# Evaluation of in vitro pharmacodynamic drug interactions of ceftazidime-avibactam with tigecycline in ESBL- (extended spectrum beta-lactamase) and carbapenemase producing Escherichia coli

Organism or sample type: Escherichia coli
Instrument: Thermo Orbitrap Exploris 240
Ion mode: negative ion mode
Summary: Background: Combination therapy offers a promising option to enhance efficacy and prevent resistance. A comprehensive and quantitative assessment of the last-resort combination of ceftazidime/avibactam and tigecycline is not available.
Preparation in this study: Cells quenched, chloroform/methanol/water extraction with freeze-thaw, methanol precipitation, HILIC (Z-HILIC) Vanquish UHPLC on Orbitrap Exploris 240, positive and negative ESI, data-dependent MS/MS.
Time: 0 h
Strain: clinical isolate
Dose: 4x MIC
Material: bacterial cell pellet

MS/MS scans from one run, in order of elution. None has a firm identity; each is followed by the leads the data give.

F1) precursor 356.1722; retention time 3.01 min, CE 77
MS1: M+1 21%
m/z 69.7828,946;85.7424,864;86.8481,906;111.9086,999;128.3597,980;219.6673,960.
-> Ion formula probably C17H26NO7-. This scan alone may not settle the call. Much of the strong signal is not assigned to this ion.

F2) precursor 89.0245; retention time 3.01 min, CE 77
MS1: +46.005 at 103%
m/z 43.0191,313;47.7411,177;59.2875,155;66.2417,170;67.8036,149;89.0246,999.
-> Composition C3H5O3-; not identified further. This scan alone may not settle the call.

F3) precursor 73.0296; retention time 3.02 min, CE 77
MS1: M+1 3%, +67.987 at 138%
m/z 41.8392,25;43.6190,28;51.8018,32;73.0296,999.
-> Composition C3H5O2-; not identified further. This scan alone may not settle the call.

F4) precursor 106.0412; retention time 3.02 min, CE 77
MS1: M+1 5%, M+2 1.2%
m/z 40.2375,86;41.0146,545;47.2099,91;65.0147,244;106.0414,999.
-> Ion C5H4N3-, likely [M-H]- of C5H5N3; structure open. Estimated probability 0.89.
Possible structures for C5H5N3 [M-H]- (probability): 5-ethynyl-1H-imidazol-2-amine, C#Cc1cnc(N)[nH]1 0.11; CC(CC#N)=NC#N (in silico) 0.04; none of these 0.85
Peaks: 65.0147 C3HN2-; 106.0414 C5H4N3- precursor

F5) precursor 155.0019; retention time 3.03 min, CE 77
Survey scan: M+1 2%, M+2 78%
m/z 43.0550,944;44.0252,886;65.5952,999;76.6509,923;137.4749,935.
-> Ion formula probably C3H7O5S-. Another ion of the same compound would help confirm this. Much of the strong signal is not assigned to this ion.

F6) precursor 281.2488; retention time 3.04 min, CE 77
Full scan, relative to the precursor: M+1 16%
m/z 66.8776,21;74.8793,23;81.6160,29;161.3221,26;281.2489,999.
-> Composition C18H33O2-; not identified further. This scan alone may not settle the call.

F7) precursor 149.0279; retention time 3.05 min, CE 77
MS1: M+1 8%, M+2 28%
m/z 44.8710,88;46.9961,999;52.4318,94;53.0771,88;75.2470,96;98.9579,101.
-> [M-H]- of C5H10O3S; best candidate, uncertain: 2-hydroxy-4-(methylthio)butanoate, CSCCC(O)C(=O)O. Estimated probability 0.66.
Possible structures for C5H10O3S [M-H]- (probability): 2-hydroxy-4-(methylthio)butanoate, CSCCC(O)C(=O)O 0.66; [4-(hydroxymethyl)-1,3-oxathiolan-5-yl]methanol, OCC1OCSC1CO 0.08; none of these 0.26
Peaks: 46.9961 CH3S-

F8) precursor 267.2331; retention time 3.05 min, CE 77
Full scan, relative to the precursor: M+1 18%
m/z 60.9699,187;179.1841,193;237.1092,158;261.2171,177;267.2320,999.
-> Ion formula probably C17H31O2-.

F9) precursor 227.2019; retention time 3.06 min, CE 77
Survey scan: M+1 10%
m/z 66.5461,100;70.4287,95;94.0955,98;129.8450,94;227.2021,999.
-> Composition C14H27O2-; not identified further. This scan alone may not settle the call.

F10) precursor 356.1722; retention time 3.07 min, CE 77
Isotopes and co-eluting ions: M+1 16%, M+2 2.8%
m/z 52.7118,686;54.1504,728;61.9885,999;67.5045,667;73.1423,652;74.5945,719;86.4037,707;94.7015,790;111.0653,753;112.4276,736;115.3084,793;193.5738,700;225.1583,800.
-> Ion formula probably C17H26NO7-. This scan alone may not settle the call. Much of the strong signal is not assigned to this ion.

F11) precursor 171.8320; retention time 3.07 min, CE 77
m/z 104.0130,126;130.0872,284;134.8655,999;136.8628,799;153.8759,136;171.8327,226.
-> Reads as inorganic or metal-containing ion. This scan alone may not settle the call. Estimated probability 0.78. The spectrum may be mixed.

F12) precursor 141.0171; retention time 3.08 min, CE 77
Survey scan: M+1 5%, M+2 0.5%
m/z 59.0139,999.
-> Ion formula probably C4H6NaO4-. Another ion of the same compound would help confirm this. Estimated probability 0.84.
Peaks: 59.0139 C2H3O2-

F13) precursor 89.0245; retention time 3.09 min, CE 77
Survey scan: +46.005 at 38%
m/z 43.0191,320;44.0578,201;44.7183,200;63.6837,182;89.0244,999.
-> Composition C3H5O3-; not identified further. This scan alone may not settle the call.

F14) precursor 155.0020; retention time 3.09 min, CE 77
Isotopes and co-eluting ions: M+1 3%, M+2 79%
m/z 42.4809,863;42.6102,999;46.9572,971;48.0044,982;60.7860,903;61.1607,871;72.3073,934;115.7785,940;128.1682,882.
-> Ion formula probably C3H7O5S-. This scan alone may not settle the call. Much of the strong signal is not assigned to this ion.

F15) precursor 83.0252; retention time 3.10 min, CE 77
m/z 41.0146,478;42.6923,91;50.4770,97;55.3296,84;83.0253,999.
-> Composition C3H3N2O-; not identified further. This scan alone may not settle the call. Estimated probability 0.98.
Possible structures for C3H4N2O [M-H]- (probability): 1,3-Dihydroimidazol-2-one, O=c1[nH]cc[nH]1 0.26; 4H-1,3-oxazol-5-imine, N=C1CN=CO1 0.03; Cyanoacetamide, N#CCC(N)=O 0.03; none of these 0.68

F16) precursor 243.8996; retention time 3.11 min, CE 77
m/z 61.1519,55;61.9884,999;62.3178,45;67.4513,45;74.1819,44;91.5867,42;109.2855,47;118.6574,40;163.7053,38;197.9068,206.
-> Reads as inorganic or metal-containing ion. This scan alone may not settle the call. Estimated probability 0.78.

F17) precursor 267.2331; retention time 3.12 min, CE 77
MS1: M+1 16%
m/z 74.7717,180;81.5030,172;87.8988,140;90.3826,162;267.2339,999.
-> Ion formula probably C17H31O2-. This scan alone may not settle the call.

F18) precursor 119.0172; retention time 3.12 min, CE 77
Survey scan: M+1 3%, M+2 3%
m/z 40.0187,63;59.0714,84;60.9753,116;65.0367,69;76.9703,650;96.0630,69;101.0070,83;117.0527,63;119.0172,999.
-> Ion formula probably C4H7O2S-. Estimated probability 0.81.
Peaks: 60.9753 CHOS-; 76.9703 CHO2S-; 101.0070 C4H5OS-; 119.0172 C4H7O2S- precursor

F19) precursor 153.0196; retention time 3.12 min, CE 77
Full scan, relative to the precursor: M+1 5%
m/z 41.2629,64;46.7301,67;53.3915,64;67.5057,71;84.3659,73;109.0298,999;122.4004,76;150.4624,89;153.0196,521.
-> Ion C7H5O4-, likely [M-H]- of C7H6O4; structure open. This scan alone may not settle the call. Estimated probability 0.92.
Possible structures for C7H6O4 [M-H]- (probability): 2,5-dihydroxybenzoic acid, O=C(O)c1cc(O)ccc1O 0.43; 2,4-Dihydroxybenzoic acid, O=C(O)c1ccc(O)cc1O 0.06; none of these 0.51
Peaks: 109.0298 C6H5O2-; 153.0196 C7H5O4- precursor

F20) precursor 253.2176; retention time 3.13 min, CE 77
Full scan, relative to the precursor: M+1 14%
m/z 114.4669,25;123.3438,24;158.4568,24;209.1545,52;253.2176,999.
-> Composition C16H29O2-; not identified further. This scan alone may not settle the call.

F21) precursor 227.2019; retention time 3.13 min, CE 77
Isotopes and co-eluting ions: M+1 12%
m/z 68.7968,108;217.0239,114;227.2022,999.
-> Composition C14H27O2-; not identified further. This scan alone may not settle the call.

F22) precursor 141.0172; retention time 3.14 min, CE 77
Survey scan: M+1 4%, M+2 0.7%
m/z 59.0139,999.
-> Ion formula probably C4H6NaO4-. Another ion of the same compound would help confirm this. Estimated probability 0.77.
Peaks: 59.0139 C2H3O2-

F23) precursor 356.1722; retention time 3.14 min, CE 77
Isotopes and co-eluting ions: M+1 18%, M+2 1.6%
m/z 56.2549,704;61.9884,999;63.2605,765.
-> Ion formula probably C17H26NO7-. This scan alone may not settle the call. Much of the strong signal is not assigned to this ion.

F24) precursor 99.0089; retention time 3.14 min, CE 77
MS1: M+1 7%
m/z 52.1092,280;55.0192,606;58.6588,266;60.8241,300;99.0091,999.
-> Composition C4H3O3-; not identified further. This scan alone may not settle the call.

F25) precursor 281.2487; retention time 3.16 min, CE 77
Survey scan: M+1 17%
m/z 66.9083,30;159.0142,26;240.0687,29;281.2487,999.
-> Composition C18H33O2-; not identified further. May be an in-source fragment.

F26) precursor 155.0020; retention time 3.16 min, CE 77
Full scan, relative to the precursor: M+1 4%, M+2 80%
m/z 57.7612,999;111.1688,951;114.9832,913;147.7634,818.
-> Ion formula probably C3H7O5S-. This scan alone may not settle the call. Much of the strong signal is not assigned to this ion.

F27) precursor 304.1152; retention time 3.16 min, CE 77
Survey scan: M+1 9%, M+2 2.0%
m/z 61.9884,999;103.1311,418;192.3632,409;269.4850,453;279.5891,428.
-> Ion formula probably C11H18N3O7-. This scan alone may not settle the call. Much of the strong signal is not assigned to this ion.

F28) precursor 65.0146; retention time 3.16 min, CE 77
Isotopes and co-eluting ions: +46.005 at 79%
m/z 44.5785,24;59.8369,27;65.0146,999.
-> Ion formula probably C3HN2-. This scan alone may not settle the call.

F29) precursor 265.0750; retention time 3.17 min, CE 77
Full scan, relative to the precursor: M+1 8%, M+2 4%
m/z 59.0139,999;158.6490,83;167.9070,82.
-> Ion C10H17O6S-, likely [M-H]- of C10H18O6S; structure open. This scan alone may not settle the call. Estimated probability 0.74.
Peaks: 59.0139 C2H3O2-
